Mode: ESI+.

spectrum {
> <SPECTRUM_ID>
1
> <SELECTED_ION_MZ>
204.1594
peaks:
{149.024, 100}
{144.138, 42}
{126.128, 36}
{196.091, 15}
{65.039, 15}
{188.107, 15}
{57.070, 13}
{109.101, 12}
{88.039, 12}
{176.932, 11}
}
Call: Ion formula probably C10H22NO3+.
Peak formulas, by exact mass: 144.138 C8H18NO+ (loss of C2H4O2); 126.128 C8H16N+ (loss of C2H6O3); 109.101 C8H13+ (loss of C2H9NO3); 88.039 C3H6NO2+ (loss of C7H16O); 65.039 C5H5+ (loss of C5H17NO3); 57.070 C4H9+ (loss of C6H13NO3)

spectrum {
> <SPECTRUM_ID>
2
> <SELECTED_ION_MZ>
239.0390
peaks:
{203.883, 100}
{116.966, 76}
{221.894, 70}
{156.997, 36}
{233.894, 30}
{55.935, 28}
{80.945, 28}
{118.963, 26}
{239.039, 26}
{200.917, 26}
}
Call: No annotation.

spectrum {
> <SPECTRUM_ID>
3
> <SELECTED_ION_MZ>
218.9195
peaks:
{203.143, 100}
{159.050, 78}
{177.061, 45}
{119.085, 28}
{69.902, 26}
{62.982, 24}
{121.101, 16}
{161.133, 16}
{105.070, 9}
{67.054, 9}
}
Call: No confident match or formula.

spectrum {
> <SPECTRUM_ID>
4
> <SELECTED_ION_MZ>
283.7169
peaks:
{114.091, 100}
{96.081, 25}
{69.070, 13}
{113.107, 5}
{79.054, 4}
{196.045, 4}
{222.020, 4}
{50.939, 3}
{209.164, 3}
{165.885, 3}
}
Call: By mass alone: 69.070 C5H9+.

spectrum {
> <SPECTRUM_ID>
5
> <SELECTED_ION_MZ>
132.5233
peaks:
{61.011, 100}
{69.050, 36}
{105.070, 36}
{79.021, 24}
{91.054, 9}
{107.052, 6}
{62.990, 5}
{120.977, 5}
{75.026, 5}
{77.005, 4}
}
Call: Unassigned.

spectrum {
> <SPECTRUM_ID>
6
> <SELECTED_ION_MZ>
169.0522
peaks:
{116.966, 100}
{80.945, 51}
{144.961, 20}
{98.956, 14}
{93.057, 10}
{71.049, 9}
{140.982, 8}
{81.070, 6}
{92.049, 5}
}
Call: By mass alone: 81.070 C6H9+.

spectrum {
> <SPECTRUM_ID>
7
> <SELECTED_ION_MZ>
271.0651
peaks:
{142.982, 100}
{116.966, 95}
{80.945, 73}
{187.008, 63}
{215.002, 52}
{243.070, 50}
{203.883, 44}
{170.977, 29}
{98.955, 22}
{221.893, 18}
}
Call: Precursor loses CO to 243.070, C4H8 to 215.002.

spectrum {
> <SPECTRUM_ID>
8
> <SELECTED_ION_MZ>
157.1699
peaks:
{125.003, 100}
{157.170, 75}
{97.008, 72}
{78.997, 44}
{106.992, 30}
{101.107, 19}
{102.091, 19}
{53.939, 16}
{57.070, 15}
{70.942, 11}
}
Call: Precursor loses C4H8 to 101.107. By mass alone: 101.107 C5H13N2+, 57.070 C4H9+.
